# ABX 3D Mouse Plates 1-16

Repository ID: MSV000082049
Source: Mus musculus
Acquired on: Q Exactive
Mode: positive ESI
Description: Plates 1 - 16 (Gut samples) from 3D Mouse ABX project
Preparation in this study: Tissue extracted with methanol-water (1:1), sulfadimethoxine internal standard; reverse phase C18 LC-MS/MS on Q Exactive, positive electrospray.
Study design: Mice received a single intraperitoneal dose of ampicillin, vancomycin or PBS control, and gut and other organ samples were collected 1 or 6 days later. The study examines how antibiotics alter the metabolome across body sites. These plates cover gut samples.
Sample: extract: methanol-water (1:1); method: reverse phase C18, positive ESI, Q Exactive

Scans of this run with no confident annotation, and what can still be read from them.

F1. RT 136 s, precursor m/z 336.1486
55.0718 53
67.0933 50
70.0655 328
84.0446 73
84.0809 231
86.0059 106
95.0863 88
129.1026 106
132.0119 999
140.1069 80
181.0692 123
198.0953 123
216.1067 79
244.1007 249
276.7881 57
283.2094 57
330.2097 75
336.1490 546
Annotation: Candidate ion formulas, none certain: C14H26NO6S+ (75% of fragment height). If right, neutral C14H25NO6S, [M+H]+. Assuming C14H26NO6S+: peaks explained: 244.1007 C11H18NO3S+, 216.1067 C10H18NO2S+, 198.0953 C10H16NOS+, 181.0692 C10H13OS+, 140.1069 C8H14NO+, 132.0119 C4H6NO2S+, 95.0863 C7H11+, 86.0059 C3H4NS+, 84.0809 C5H10N+, 84.0446 C4H6NO+, 70.0655 C4H8N+.

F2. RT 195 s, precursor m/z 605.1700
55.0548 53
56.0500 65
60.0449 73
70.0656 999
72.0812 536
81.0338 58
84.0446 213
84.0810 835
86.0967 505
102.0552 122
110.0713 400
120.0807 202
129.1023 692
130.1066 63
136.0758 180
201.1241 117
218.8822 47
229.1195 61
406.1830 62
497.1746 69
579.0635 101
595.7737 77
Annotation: Low-mass fragments fit 136.0758 C8H10NO+, 129.1023 C6H13N2O+, 120.0807 C8H10N+, 110.0713 C5H8N3+, 102.0552 C4H8NO2+, 86.0967 C5H12N+, 84.0810 C5H10N+, 84.0446 C4H6NO+, 81.0338 C5H5O+, 72.0812 C4H10N+, 70.0656 C4H8N+, 60.0449 C2H6NO+, 56.0500 C3H6N+, 55.0548 C4H7+. Candidate ion formulas, none certain: C21H29N6O15+ (91% of fragment height).

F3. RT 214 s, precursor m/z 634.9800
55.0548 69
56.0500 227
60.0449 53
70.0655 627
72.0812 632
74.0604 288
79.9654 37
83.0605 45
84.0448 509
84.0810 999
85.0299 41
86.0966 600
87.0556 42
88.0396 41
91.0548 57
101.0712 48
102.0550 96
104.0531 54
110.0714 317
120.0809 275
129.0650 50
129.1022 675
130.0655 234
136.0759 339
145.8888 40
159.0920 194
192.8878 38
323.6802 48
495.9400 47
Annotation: Low-mass fragments fit 159.0920 C10H11N2+, 136.0759 C8H10NO+, 130.0655 C9H8N+, 120.0809 C8H10N+, 110.0714 C5H8N3+, 102.0550 C4H8NO2+, 91.0548 C7H7+, 86.0966 C5H12N+, 84.0810 C5H10N+, 84.0448 C4H6NO+, 74.0604 C3H8NO+, 72.0812 C4H10N+, 70.0655 C4H8N+, 60.0449 C2H6NO+, 56.0500 C3H6N+, 55.0548 C4H7+.

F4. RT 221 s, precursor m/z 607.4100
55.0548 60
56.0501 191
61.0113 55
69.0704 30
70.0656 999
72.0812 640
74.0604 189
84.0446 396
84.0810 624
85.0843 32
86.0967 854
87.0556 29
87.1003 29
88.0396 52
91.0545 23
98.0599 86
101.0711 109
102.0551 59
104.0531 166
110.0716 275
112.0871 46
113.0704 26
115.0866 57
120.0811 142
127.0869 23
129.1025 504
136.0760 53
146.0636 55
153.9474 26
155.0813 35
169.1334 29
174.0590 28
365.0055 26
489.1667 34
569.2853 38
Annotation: Low-mass fragments fit 136.0760 C8H10NO+, 129.1025 C6H13N2O+, 120.0811 C8H10N+, 115.0866 C5H11N2O+, 110.0716 C5H8N3+, 102.0551 C4H8NO2+, 101.0711 C4H9N2O+, 88.0396 C3H6NO2+, 86.0967 C5H12N+, 84.0810 C5H10N+, 84.0446 C4H6NO+, 74.0604 C3H8NO+, 72.0812 C4H10N+, 70.0656 C4H8N+, 56.0501 C3H6N+, 55.0548 C4H7+.

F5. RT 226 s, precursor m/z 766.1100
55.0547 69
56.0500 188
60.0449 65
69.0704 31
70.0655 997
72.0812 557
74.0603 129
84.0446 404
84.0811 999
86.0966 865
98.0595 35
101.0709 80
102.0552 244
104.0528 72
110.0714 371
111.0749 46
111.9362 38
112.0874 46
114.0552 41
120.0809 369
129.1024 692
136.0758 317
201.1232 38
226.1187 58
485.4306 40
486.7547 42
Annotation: Low-mass fragments fit 136.0758 C8H10NO+, 129.1024 C6H13N2O+, 120.0809 C8H10N+, 110.0714 C5H8N3+, 102.0552 C4H8NO2+, 101.0709 C4H9N2O+, 86.0966 C5H12N+, 84.0811 C5H10N+, 84.0446 C4H6NO+, 74.0603 C3H8NO+, 72.0812 C4H10N+, 70.0655 C4H8N+, 60.0449 C2H6NO+, 56.0500 C3H6N+, 55.0547 C4H7+.

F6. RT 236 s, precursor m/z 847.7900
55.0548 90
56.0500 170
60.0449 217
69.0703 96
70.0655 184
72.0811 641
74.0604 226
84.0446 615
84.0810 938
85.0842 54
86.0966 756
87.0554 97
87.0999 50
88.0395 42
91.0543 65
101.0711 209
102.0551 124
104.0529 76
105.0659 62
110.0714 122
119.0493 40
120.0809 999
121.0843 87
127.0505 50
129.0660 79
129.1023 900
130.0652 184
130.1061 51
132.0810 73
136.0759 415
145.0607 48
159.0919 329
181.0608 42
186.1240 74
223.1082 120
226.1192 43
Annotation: Low-mass fragments fit 159.0919 C10H11N2+, 136.0759 C8H10NO+, 132.0810 C9H10N+, 130.0652 C9H8N+, 129.1023 C6H13N2O+, 129.0660 C5H9N2O2+, 127.0505 C5H7N2O2+, 120.0809 C8H10N+, 110.0714 C5H8N3+, 105.0659 C3H9N2O2+, 102.0551 C4H8NO2+, 101.0711 C4H9N2O+, 91.0543 C7H7+, 87.0554 C3H7N2O+, 86.0966 C5H12N+, 84.0810 C5H10N+, 84.0446 C4H6NO+, 74.0604 C3H8NO+, 72.0811 C4H10N+, 70.0655 C4H8N+, 69.0703 C5H9+, 60.0449 C2H6NO+, 56.0500 C3H6N+, 55.0548 C4H7+.

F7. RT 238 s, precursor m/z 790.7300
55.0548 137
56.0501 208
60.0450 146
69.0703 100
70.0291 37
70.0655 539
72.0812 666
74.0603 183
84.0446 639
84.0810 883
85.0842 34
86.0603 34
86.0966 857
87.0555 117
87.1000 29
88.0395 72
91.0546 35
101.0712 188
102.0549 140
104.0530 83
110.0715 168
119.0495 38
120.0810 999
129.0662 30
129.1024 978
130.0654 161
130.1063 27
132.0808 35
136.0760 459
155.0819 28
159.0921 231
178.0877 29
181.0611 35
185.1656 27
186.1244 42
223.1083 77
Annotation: Low-mass fragments fit 159.0921 C10H11N2+, 136.0760 C8H10NO+, 130.0654 C9H8N+, 129.1024 C6H13N2O+, 120.0810 C8H10N+, 110.0715 C5H8N3+, 102.0549 C4H8NO2+, 101.0712 C4H9N2O+, 88.0395 C3H6NO2+, 87.0555 C3H7N2O+, 86.0966 C5H12N+, 84.0810 C5H10N+, 84.0446 C4H6NO+, 74.0603 C3H8NO+, 72.0812 C4H10N+, 70.0655 C4H8N+, 69.0703 C5H9+, 60.0450 C2H6NO+, 56.0501 C3H6N+, 55.0548 C4H7+.

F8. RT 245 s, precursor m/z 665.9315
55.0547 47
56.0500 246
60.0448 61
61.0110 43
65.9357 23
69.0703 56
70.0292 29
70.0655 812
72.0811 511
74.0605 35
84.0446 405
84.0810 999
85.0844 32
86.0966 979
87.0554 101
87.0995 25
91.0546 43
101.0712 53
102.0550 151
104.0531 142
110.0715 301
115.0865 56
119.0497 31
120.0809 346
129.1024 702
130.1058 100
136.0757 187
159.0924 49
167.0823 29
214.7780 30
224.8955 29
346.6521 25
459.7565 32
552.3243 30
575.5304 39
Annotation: Low-mass fragments fit 129.1024 C6H13N2O+, 120.0809 C8H10N+, 115.0865 C5H11N2O+, 110.0715 C5H8N3+, 102.0550 C4H8NO2+, 101.0712 C4H9N2O+, 87.0554 C3H7N2O+, 86.0966 C5H12N+, 84.0810 C5H10N+, 84.0446 C4H6NO+, 72.0811 C4H10N+, 70.0655 C4H8N+, 69.0703 C5H9+, 60.0448 C2H6NO+, 56.0500 C3H6N+.
